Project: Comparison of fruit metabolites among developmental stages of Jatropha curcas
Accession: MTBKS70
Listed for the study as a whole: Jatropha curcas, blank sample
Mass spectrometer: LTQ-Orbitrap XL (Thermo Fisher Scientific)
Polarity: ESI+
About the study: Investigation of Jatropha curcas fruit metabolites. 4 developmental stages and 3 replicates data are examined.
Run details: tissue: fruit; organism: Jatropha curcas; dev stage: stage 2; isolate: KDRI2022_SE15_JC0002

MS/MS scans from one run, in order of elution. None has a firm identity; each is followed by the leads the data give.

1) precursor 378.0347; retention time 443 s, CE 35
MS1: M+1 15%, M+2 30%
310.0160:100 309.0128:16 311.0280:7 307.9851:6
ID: Reads as inorganic or metal-containing ion. This scan alone may not settle the call. Estimated probability 0.78.

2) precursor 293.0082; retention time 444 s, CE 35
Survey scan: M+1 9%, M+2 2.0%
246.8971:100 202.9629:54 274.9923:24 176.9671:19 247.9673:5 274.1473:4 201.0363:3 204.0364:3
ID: Reads as inorganic or metal-containing ion. Estimated probability 0.80.

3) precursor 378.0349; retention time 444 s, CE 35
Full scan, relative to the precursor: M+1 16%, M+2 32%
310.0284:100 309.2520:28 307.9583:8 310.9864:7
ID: Reads as inorganic or metal-containing ion. This scan alone may not settle the call. Estimated probability 0.78.
